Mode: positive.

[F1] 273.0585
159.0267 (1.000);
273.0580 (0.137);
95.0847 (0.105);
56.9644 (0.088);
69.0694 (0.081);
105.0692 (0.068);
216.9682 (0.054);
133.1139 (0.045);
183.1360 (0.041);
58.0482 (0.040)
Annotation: Low-mass fragments fit 105.0692 C8H9+, 69.0694 C5H9+. Observed at 5.6 min.

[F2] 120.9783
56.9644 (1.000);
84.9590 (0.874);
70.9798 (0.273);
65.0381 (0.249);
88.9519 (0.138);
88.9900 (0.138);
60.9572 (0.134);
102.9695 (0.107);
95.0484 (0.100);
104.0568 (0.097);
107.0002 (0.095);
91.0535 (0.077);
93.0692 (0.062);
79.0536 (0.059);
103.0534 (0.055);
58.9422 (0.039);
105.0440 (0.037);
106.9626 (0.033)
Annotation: Precursor loses CH4O to 88.9519, C2H4O2 to 60.9572. Observed at 5.6 min.

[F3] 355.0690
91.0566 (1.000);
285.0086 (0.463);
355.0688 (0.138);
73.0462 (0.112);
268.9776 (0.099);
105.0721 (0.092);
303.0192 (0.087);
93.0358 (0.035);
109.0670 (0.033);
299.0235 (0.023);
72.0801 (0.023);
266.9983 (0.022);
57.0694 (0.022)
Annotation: Likely siloxane background ion. Observed at 5.6 min.

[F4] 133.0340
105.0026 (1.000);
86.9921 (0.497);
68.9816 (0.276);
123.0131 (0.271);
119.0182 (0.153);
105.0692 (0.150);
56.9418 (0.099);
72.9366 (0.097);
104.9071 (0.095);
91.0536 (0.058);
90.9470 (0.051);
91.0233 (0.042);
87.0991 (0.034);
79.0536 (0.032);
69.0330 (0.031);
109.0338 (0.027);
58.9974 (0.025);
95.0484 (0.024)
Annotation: Likely magnesium adduct ion: MgC3H9O4+. Observed at 5.6 min.

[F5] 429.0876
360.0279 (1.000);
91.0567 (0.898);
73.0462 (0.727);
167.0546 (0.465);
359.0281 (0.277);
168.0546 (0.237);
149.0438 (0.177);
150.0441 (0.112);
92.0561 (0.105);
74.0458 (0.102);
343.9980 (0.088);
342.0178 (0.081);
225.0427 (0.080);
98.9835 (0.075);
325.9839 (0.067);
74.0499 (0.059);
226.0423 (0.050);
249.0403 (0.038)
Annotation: Likely siloxane background ion. This scan alone may not settle the call. Observed at 5.6 min.

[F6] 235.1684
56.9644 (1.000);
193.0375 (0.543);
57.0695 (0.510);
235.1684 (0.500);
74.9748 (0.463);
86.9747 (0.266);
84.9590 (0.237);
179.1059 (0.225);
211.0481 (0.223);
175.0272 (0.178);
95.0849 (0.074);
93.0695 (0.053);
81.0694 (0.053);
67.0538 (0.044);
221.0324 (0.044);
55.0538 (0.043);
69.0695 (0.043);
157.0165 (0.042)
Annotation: Best ion formula, uncertain: C15H23O2+. Much of the strong signal is not assigned to this ion. Observed at 5.6 min.

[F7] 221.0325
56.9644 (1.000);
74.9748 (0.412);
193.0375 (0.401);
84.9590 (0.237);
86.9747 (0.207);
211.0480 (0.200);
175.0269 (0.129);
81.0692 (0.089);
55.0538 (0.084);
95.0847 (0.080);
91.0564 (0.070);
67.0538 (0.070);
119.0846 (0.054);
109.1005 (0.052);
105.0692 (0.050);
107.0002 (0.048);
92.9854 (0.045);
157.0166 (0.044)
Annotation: Likely calcium adduct ion: CaC6H13O6+. Observed at 5.6 min.

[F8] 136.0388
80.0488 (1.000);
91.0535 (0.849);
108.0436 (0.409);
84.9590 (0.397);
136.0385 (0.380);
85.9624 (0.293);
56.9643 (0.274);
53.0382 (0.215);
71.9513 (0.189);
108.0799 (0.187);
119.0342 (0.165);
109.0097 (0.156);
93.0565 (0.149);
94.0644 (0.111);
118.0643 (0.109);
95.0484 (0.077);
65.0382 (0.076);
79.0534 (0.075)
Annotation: [M+H-H2O]+ of C7H7NO3; probably 5-Aminosalicylic acid, Nc1ccc(O)c(C(=O)O)c1 or a near isomer. Observed at 5.6 min.

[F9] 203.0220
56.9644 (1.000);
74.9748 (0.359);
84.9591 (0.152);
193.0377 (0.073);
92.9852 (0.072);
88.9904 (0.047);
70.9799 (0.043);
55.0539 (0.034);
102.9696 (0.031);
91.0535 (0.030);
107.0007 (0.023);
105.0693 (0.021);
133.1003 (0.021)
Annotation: Likely calcium adduct ion: CaC6H11O5+. Observed at 5.6 min.

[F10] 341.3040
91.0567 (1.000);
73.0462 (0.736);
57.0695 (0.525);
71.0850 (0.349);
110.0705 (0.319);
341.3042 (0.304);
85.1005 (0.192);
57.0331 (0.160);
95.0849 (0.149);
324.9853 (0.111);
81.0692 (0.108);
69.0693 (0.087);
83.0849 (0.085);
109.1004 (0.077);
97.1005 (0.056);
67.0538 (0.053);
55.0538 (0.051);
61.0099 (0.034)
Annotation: Composition C21H41O3+; not identified further. This scan alone may not settle the call. Much of the strong signal is not assigned to this ion. Observed at 5.6 min.

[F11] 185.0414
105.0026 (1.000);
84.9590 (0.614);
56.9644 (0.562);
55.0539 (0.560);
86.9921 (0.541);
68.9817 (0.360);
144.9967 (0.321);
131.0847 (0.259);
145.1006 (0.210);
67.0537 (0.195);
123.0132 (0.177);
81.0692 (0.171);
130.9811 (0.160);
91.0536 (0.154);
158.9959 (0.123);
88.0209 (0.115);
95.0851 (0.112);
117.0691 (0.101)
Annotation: Low-mass fragments fit 55.0539 C4H7+. Observed at 5.6 min.

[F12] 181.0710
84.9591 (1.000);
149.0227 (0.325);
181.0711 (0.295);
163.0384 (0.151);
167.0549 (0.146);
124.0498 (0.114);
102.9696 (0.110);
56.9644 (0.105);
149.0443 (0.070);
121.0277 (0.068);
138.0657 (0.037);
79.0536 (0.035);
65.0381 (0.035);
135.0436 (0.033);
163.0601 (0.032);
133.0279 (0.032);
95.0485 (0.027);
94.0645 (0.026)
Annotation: Best ion formula, uncertain: C7H9N4O2+. This scan alone may not settle the call. Much of the strong signal is not assigned to this ion. Observed at 5.6 min.

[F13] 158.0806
113.0288 (1.000);
70.0646 (0.663) <C4H8N+>;
158.0808 (0.435) <C7H12NO3+ (precursor)>;
112.0210 (0.392);
98.0594 (0.247) <C5H8NO+>;
112.0751 (0.243) <C6H10NO+>;
56.0491 (0.166) <C3H6N+>;
84.0438 (0.109) <C4H6NO+>;
84.0802 (0.106) <C5H10N+>;
140.0159 (0.098);
143.0724 (0.088);
68.0490 (0.076) <C4H6N+>;
94.0408 (0.071);
81.0330 (0.069) <C5H5O+>;
56.9644 (0.069);
112.1115 (0.067);
102.0544 (0.067) <C4H8NO2+>;
70.9945 (0.064)
Annotation: Likely formula C7H11NO3 ([M+H]+, ion C7H12NO3+). Observed at 5.7 min.

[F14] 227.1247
227.1244 (1.000) <C10H20NaO4+ (precursor)>;
69.0695 (0.454) <C5H9+>;
57.0695 (0.439) <C4H9+>;
55.0539 (0.426) <C4H7+>;
84.9590 (0.412);
56.9644 (0.397);
185.0290 (0.378);
166.9460 (0.368);
83.0849 (0.298) <C6H11+>;
67.0539 (0.293) <C5H7+>;
95.0850 (0.288) <C7H11+>;
79.0538 (0.263) <C6H7+>;
107.0852 (0.256) <C8H11+>;
57.0333 (0.245) <C3H5O+>;
209.1340 (0.216)
Annotation: Likely formula C10H20O4 ([M+Na]+, ion C10H20NaO4+). Observed at 5.7 min.

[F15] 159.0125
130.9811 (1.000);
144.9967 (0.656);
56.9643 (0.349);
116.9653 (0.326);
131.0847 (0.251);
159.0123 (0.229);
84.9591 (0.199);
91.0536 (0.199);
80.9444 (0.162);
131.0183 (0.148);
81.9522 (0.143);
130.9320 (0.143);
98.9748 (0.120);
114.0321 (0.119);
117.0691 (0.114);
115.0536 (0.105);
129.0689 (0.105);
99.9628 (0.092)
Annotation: Precursor loses CO to 131.0183, C2H4 to 130.9811, C3H6 to 116.9653. Observed at 5.7 min.

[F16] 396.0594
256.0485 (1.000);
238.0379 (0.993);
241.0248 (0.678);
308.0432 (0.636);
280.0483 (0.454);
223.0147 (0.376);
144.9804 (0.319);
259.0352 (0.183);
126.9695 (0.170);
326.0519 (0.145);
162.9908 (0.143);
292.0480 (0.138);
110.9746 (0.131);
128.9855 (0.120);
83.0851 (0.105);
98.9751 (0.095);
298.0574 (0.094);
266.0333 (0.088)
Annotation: Tentative formulas, best first: C15H20KNO7P+, score 0.17. Low-mass fragments fit 83.0851 C6H11+. Observed at 5.7 min.

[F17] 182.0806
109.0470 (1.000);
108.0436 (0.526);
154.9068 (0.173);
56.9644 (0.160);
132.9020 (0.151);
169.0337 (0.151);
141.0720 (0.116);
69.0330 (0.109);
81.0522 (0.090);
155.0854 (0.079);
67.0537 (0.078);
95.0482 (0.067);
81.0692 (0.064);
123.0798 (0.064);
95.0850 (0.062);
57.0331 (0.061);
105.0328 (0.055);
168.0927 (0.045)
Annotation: Best ion formula, uncertain: C9H12NO3+. Much of the strong signal is not assigned to this ion. Observed at 5.7 min.

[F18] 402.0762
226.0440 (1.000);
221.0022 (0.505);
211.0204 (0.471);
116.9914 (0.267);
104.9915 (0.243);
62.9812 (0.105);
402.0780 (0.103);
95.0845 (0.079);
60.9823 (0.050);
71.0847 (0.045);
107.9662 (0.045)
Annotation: Precursor loses C6H8O6 to 226.0440. Low-mass fragments fit 95.0845 C7H11+. Observed at 5.7 min.

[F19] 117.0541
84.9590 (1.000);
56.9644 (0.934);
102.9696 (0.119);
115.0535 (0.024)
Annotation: Best ion formula, uncertain: C5H9O3+. The call may need more than this one scan. Much of the strong signal is not assigned to this ion. Observed at 5.7 min.

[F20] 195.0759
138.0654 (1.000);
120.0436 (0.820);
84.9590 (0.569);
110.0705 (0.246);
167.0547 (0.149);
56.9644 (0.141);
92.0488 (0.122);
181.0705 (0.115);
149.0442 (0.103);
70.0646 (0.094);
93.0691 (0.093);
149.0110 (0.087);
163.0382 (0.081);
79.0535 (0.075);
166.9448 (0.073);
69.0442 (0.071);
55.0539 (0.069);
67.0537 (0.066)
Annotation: Likely formula C9H10N2O3 ([M+H]+, ion C9H11N2O3+). Much of the strong signal is not assigned to this ion. Observed at 5.7 min.

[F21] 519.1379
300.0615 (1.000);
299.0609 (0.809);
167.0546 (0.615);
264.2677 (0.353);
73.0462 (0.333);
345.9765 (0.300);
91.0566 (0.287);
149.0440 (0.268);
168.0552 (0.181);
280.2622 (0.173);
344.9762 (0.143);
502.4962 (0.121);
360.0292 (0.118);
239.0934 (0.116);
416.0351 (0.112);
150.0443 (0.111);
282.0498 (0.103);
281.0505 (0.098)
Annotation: Likely siloxane background ion. This scan alone may not settle the call. Observed at 5.7 min.

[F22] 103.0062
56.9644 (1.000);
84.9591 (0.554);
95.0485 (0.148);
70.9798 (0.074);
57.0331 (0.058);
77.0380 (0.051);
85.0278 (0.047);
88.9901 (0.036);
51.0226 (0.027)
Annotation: Likely inorganic or metal-containing ion. Observed at 5.7 min.

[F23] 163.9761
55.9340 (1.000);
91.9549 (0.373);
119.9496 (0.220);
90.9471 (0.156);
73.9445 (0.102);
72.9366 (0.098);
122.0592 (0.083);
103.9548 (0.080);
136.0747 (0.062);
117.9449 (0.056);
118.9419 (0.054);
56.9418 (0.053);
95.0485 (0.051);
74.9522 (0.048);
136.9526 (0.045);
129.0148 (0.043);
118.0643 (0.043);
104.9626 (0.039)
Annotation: Likely inorganic or metal-containing ion. Observed at 5.7 min.

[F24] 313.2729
57.0694 (1.000) <C4H9+>;
71.0849 (0.588) <C5H11+>;
313.2729 (0.471) <C19H37O3+ (precursor)>;
57.0330 (0.324) <C3H5O+>;
299.0610 (0.309);
85.1004 (0.304) <C6H13+>;
95.0848 (0.266) <C7H11+>;
81.0692 (0.194) <C6H9+>;
69.0693 (0.168) <C5H9+>;
83.0848 (0.167) <C6H11+>;
109.1004 (0.134) <C8H13+>;
67.0537 (0.131) <C5H7+>;
283.0297 (0.111);
55.0538 (0.102) <C4H7+>;
97.1003 (0.092) <C7H13+>;
257.2463 (0.059) <C16H33O2+>;
123.1160 (0.052) <C9H15+>;
89.0589 (0.042)
Annotation: A weak lead: MG 16:0, C19H38O4, [M+H-H2O]+. Observed at 5.7 min.

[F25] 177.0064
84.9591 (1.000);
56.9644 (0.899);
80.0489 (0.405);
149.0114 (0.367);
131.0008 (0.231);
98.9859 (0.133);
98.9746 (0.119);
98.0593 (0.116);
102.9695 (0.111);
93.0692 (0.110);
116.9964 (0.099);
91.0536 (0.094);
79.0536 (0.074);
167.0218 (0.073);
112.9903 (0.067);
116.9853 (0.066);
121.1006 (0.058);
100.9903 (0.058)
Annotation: Likely calcium adduct ion: CaC4H9O5+. Observed at 5.8 min.

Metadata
Species: Homo sapiens
Instrument: Orbitrap Fusion Lumos
Method: C18 HSS T3, positive mode
Group: suite 2 material C
Extract: cold ethanol protein precipitation
Material: plasma (NIST RM 8231 suite)
Dataset: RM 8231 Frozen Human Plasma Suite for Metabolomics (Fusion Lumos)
